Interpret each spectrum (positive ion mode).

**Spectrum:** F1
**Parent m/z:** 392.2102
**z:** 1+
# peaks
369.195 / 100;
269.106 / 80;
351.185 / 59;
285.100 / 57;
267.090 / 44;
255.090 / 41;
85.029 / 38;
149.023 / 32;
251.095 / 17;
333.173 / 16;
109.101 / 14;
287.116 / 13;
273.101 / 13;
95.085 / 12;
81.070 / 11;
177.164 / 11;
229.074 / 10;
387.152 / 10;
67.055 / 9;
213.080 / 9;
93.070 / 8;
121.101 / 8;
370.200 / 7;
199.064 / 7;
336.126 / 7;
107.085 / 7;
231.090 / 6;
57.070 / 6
Low-mass fragments fit 121.101 C9H13+, 109.101 C8H13+, 107.085 C8H11+, 95.085 C7H11+, 93.070 C7H9+, 85.029 C4H5O2+, 81.070 C6H9+, 67.055 C5H7+, 57.070 C4H9+. No formula scored well. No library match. tR 5.6 min.

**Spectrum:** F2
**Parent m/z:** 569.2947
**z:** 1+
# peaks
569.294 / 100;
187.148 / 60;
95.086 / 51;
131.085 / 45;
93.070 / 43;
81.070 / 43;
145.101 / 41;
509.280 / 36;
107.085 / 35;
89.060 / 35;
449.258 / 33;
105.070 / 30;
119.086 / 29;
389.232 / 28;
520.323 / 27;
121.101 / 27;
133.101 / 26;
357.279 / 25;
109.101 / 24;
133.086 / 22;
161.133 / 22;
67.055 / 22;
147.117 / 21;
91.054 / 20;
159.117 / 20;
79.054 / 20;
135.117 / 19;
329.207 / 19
Losses from the precursor: C6H12O6 to 389.232. Low-mass fragments fit 161.133 C12H17+, 159.117 C12H15+, 147.117 C11H15+, 145.101 C11H13+, 135.117 C10H15+, 133.101 C10H13+, 131.085 C10H11+, 121.101 C9H13+, 119.086 C9H11+, 109.101 C8H13+, 107.085 C8H11+, 105.070 C8H9+, 95.086 C7H11+, 93.070 C7H9+, 91.054 C7H7+, 89.060 C4H9O2+, 81.070 C6H9+, 79.054 C6H7+, 67.055 C5H7+. No formula scored well. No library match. tR 5.6 min.

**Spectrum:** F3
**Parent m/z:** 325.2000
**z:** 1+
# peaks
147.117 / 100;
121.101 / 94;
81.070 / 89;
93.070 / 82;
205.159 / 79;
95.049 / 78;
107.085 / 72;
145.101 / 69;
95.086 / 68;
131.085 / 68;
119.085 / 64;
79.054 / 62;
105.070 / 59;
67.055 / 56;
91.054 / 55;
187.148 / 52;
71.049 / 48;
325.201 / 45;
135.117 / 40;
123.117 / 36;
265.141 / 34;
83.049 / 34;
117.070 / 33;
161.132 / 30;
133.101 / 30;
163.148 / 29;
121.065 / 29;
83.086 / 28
Losses from the precursor: C6H10O5 to 163.148. Low-mass fragments fit 163.148 C12H19+, 161.132 C12H17+, 147.117 C11H15+, 145.101 C11H13+, 135.117 C10H15+, 133.101 C10H13+, 131.085 C10H11+, 123.117 C9H15+, 121.101 C9H13+, 121.065 C8H9O+, 119.085 C9H11+, 117.070 C9H9+, 107.085 C8H11+, 105.070 C8H9+, 95.086 C7H11+, 95.049 C6H7O+, 93.070 C7H9+, 91.054 C7H7+, 83.086 C6H11+, 83.049 C5H7O+, 81.070 C6H9+, 79.054 C6H7+, 71.049 C4H7O+, 67.055 C5H7+. No formula scored well. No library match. tR 5.6 min.

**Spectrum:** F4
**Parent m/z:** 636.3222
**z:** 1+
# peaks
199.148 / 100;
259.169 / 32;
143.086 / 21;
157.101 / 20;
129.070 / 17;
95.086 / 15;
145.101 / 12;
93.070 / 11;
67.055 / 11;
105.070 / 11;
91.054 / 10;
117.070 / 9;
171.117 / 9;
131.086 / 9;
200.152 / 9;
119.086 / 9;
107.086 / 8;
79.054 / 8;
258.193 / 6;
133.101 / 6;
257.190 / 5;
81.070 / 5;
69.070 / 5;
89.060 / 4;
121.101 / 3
Low-mass fragments fit 171.117 C13H15+, 157.101 C12H13+, 145.101 C11H13+, 143.086 C11H11+, 133.101 C10H13+, 131.086 C10H11+, 129.070 C10H9+, 119.086 C9H11+, 117.070 C9H9+, 107.086 C8H11+, 105.070 C8H9+, 95.086 C7H11+, 93.070 C7H9+, 91.054 C7H7+, 81.070 C6H9+, 79.054 C6H7+, 67.055 C5H7+. No formula scored well. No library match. tR 5.6 min.

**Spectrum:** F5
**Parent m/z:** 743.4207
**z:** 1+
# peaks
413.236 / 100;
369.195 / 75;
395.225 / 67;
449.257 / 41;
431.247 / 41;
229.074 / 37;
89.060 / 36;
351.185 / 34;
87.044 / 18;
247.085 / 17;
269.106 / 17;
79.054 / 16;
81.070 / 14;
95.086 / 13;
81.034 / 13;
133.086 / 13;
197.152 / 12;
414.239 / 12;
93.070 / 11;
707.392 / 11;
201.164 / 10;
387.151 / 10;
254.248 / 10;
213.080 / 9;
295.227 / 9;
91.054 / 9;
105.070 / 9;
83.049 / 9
Tentative composition C36H64NaO14+. This ion alone may not settle the call. tR 5.7 min.

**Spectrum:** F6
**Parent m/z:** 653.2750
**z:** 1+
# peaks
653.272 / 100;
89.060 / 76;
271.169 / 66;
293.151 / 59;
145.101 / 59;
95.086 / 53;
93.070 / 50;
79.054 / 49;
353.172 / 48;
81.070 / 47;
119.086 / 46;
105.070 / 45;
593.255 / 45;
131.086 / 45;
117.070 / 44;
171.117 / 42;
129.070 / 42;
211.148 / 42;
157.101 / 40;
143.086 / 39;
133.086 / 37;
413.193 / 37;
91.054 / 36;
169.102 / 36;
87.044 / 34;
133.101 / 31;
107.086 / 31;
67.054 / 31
Losses from the precursor: C2H4O2 to 593.255. Candidate ion formulas, none certain: C27H45N2O16+ (100% of fragment height). If C27H45N2O16+: fragments: 593.255 C25H41N2O14+, 413.193 C19H29N2O8+, 353.172 C17H25N2O6+, 293.151 C15H21N2O4+, 271.169 C18H23O2+, 211.148 C16H19+, 171.117 C13H15+, 169.102 C13H13+, 157.101 C12H13+, 145.101 C11H13+, 143.086 C11H11+, 133.101 C10H13+, 133.086 C6H13O3+, 131.086 C10H11+, 129.070 C10H9+, 119.086 C9H11+, 117.070 C9H9+, 107.086 C8H11+, 105.070 C8H9+, 95.086 C7H11+, 93.070 C7H9+, 91.054 C7H7+, 89.060 C4H9O2+, 87.044 C4H7O2+, 81.070 C6H9+, 79.054 C6H7+, 67.054 C5H7+. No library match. tR 5.7 min.

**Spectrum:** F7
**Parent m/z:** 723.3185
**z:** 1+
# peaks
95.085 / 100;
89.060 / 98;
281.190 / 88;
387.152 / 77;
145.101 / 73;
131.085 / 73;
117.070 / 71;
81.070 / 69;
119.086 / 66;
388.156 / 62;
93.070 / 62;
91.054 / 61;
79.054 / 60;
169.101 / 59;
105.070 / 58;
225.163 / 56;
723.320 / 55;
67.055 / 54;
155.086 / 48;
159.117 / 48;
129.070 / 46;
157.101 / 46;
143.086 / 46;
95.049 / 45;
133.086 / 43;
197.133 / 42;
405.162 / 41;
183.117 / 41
Tentative composition C34H52NaO15+. This ion alone may not settle the call. Estimated probability 0.73. tR 5.7 min.
Peak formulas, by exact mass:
m/z 67.055 C5H7+
m/z 79.054 C6H7+
m/z 81.070 C6H9+
m/z 89.060 C4H9O2+
m/z 91.054 C7H7+
m/z 93.070 C7H9+
m/z 95.049 C6H7O+
m/z 95.085 C7H11+
m/z 105.070 C8H9+
m/z 117.070 C9H9+
m/z 119.086 C9H11+
m/z 129.070 C10H9+
m/z 131.085 C10H11+
m/z 133.086 C6H13O3+
m/z 143.086 C11H11+
m/z 145.101 C11H13+
m/z 155.086 C12H11+
m/z 157.101 C12H13+
m/z 159.117 C12H15+
m/z 169.101 C13H13+
m/z 183.117 C14H15+
m/z 197.133 C15H17+
m/z 225.163 C17H21+
m/z 281.190 C20H25O+
m/z 405.162 C14H29O13+
m/z 723.320 C34H52NaO15+ precursor

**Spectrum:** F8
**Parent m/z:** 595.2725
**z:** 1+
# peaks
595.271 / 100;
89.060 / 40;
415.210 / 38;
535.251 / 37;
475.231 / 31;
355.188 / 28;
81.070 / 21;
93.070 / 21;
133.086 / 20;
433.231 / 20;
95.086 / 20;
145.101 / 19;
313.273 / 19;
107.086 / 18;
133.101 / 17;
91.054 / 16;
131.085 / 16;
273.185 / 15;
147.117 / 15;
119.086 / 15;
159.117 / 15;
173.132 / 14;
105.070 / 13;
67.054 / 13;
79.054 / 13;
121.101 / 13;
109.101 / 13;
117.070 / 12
Tentative composition C28H44NaO12+. This ion alone may not settle the call. Estimated probability 0.54. tR 5.7 min.
Peak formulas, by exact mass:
m/z 67.054 C5H7+
m/z 79.054 C6H7+
m/z 81.070 C6H9+
m/z 89.060 C4H9O2+
m/z 91.054 C7H7+
m/z 93.070 C7H9+
m/z 95.086 C7H11+
m/z 105.070 C8H9+
m/z 107.086 C8H11+
m/z 109.101 C8H13+
m/z 117.070 C9H9+
m/z 119.086 C9H11+
m/z 121.101 C9H13+
m/z 131.085 C10H11+
m/z 133.086 C6H13O3+
m/z 133.101 C10H13+
m/z 145.101 C11H13+
m/z 147.117 C11H15+
m/z 159.117 C12H15+
m/z 173.132 C13H17+
m/z 273.185 C18H25O2+
m/z 313.273 C19H37O3+
m/z 355.188 C20H28NaO4+
m/z 415.210 C22H32NaO6+
m/z 535.251 C26H40NaO10+ (C2H4O2 lost)
m/z 595.271 C28H44NaO12+ precursor

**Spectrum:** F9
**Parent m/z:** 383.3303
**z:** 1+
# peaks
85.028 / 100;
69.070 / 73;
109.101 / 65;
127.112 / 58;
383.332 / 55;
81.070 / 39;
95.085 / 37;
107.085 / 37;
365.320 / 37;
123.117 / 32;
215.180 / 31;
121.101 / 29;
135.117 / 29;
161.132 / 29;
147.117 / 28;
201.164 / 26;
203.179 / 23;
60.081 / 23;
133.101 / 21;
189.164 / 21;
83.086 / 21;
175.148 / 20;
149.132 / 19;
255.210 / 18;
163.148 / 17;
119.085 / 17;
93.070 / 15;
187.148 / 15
Composition C27H43O+; not identified further. Class: Steroids and steroid derivatives. Estimated probability 1.00. tR 5.7 min.
Peak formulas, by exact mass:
m/z 69.070 C5H9+
m/z 81.070 C6H9+
m/z 83.086 C6H11+
m/z 93.070 C7H9+
m/z 95.085 C7H11+
m/z 107.085 C8H11+
m/z 109.101 C8H13+
m/z 119.085 C9H11+
m/z 121.101 C9H13+
m/z 123.117 C9H15+
m/z 127.112 C8H15O+
m/z 133.101 C10H13+
m/z 135.117 C10H15+
m/z 147.117 C11H15+
m/z 149.132 C11H17+
m/z 161.132 C12H17+
m/z 163.148 C12H19+
m/z 175.148 C13H19+
m/z 187.148 C14H19+
m/z 189.164 C14H21+
m/z 201.164 C15H21+
m/z 203.179 C15H23+
m/z 215.180 C16H23+
m/z 255.210 C19H27+
m/z 365.320 C27H41+ (H2O lost)
m/z 383.332 C27H43O+ precursor

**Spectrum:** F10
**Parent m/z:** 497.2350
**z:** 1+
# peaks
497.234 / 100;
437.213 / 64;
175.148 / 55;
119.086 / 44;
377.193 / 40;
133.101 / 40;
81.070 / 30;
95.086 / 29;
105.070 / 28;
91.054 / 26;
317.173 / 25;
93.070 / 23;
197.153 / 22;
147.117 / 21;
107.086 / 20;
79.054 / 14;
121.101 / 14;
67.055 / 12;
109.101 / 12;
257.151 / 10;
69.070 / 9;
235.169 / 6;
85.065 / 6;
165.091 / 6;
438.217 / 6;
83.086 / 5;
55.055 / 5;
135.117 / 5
Losses from the precursor: C2H4O2 to 437.213, C6H12O6 to 317.173. Low-mass fragments fit 147.117 C11H15+, 135.117 C10H15+, 133.101 C10H13+, 121.101 C9H13+, 119.086 C9H11+, 109.101 C8H13+, 107.086 C8H11+, 105.070 C8H9+, 95.086 C7H11+, 93.070 C7H9+, 91.054 C7H7+, 85.065 C5H9O+, 83.086 C6H11+, 81.070 C6H9+, 79.054 C6H7+, 69.070 C5H9+, 67.055 C5H7+, 55.055 C4H7+. Candidate ion formulas, none certain: C23H38NaO10+ (100% of fragment height). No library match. tR 5.6 min.

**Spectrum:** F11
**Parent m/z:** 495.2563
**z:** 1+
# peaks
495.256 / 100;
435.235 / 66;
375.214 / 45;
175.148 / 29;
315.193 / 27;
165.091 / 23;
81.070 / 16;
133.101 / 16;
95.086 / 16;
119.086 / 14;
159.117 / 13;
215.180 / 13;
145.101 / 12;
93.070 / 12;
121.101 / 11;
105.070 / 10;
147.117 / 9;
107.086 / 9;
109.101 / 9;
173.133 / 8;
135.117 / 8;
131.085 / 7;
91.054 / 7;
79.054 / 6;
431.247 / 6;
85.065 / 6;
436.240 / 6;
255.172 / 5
Likely formula C24H40O9 ([M+Na]+, ion C24H40NaO9+). Estimated probability 0.78. tR 5.7 min.
Peak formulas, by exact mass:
m/z 79.054 C6H7+
m/z 81.070 C6H9+
m/z 85.065 C5H9O+
m/z 91.054 C7H7+
m/z 93.070 C7H9+
m/z 95.086 C7H11+
m/z 105.070 C8H9+
m/z 107.086 C8H11+
m/z 109.101 C8H13+
m/z 119.086 C9H11+
m/z 121.101 C9H13+
m/z 131.085 C10H11+
m/z 133.101 C10H13+
m/z 135.117 C10H15+
m/z 145.101 C11H13+
m/z 147.117 C11H15+
m/z 159.117 C12H15+
m/z 165.091 C10H13O2+
m/z 173.133 C13H17+
m/z 175.148 C13H19+
m/z 215.180 C16H23+
m/z 255.172 C16H24NaO+
m/z 315.193 C18H28NaO3+
m/z 375.214 C20H32NaO5+
m/z 435.235 C22H36NaO7+ (C2H4O2 lost)
m/z 495.256 C24H40NaO9+ precursor

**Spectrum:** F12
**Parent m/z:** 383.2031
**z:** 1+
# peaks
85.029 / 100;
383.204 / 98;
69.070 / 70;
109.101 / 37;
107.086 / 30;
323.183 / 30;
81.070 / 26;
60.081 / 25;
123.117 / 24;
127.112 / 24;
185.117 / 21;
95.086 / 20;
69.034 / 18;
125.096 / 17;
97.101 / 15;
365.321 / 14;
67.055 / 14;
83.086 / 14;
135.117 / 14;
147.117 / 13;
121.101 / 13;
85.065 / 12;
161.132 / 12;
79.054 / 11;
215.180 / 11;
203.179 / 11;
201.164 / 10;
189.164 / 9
Likely formula C18H32O7 ([M+Na]+, ion C18H32NaO7+). A better scan would help confirm this. Estimated probability 0.90. tR 5.7 min.
Peak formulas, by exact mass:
m/z 67.055 C5H7+
m/z 69.034 C4H5O+
m/z 69.070 C5H9+
m/z 79.054 C6H7+
m/z 81.070 C6H9+
m/z 83.086 C6H11+
m/z 85.029 C4H5O2+
m/z 85.065 C5H9O+
m/z 95.086 C7H11+
m/z 97.101 C7H13+
m/z 107.086 C8H11+
m/z 109.101 C8H13+
m/z 121.101 C9H13+
m/z 123.117 C9H15+
m/z 125.096 C8H13O+
m/z 127.112 C8H15O+
m/z 135.117 C10H15+
m/z 147.117 C11H15+
m/z 161.132 C12H17+
m/z 185.117 C10H17O3+
m/z 189.164 C14H21+
m/z 201.164 C15H21+
m/z 203.179 C15H23+
m/z 215.180 C16H23+
m/z 323.183 C16H28NaO5+ (C2H4O2 lost)
m/z 383.204 C18H32NaO7+ precursor

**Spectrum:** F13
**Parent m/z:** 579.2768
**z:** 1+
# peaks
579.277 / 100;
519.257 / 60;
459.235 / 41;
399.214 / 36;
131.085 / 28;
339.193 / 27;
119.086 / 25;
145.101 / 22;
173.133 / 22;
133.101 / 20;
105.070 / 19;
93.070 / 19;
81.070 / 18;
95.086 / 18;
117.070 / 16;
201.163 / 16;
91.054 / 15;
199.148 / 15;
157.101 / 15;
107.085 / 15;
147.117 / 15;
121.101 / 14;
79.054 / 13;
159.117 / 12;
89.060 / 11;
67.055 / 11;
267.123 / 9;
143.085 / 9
Tentative composition C28H44NaO11+. Estimated probability 0.59. tR 5.7 min.
Peak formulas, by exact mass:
m/z 67.055 C5H7+
m/z 79.054 C6H7+
m/z 81.070 C6H9+
m/z 89.060 C4H9O2+
m/z 91.054 C7H7+
m/z 93.070 C7H9+
m/z 95.086 C7H11+
m/z 105.070 C8H9+
m/z 107.085 C8H11+
m/z 117.070 C9H9+
m/z 119.086 C9H11+
m/z 121.101 C9H13+
m/z 131.085 C10H11+
m/z 133.101 C10H13+
m/z 143.085 C11H11+
m/z 145.101 C11H13+
m/z 147.117 C11H15+
m/z 157.101 C12H13+
m/z 159.117 C12H15+
m/z 173.133 C13H17+
m/z 199.148 C15H19+
m/z 201.163 C15H21+
m/z 267.123 C14H19O5+
m/z 339.193 C20H28NaO3+
m/z 399.214 C22H32NaO5+
m/z 519.257 C26H40NaO9+ (C2H4O2 lost)
m/z 579.277 C28H44NaO11+ precursor

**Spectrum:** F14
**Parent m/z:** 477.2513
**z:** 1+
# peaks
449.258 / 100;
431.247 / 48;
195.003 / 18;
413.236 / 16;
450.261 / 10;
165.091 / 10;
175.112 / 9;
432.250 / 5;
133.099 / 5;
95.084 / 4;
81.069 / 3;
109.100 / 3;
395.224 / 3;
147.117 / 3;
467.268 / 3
Losses from the precursor: CO to 449.258, CH2O2 to 431.247, CH2O2 + H2O to 413.236. No formula scored well. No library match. tR 5.6 min.

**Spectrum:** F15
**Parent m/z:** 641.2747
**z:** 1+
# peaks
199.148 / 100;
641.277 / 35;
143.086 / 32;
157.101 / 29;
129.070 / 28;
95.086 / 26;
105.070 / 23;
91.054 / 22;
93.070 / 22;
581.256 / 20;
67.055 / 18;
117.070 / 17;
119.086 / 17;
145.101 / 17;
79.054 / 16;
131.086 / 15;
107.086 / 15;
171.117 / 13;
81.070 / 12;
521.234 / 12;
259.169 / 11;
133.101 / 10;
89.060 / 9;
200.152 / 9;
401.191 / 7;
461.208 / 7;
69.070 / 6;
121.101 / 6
Losses from the precursor: C2H4O2 to 581.256. Candidate ion formulas, none certain: C26H45N2O16+ (100% of fragment height); C38H41O9+ (100% of fragment height). If C26H45N2O16+: main product ions: 581.256 C24H41N2O14+, 521.234 C22H37N2O12+, 401.191 C18H29N2O8+, 259.169 C17H23O2+, 199.148 C15H19+, 171.117 C13H15+, 157.101 C12H13+, 145.101 C11H13+, 143.086 C11H11+, 133.101 C10H13+, 131.086 C10H11+, 129.070 C10H9+, 121.101 C9H13+, 119.086 C9H11+, 117.070 C9H9+, 107.086 C8H11+, 105.070 C8H9+, 95.086 C7H11+, 93.070 C7H9+, 91.054 C7H7+, 89.060 C4H9O2+, 81.070 C6H9+, 79.054 C6H7+, 69.070 C5H9+, 67.055 C5H7+. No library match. tR 5.6 min.

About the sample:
Species: Homo sapiens
Instrument: Q Exactive
Study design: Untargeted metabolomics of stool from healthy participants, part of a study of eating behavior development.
Clinical group: healthy
Extract: ethanol-water (9:1)
Method: C18 RP-UHPLC, Q Exactive, positive mode
Material: stool
Title: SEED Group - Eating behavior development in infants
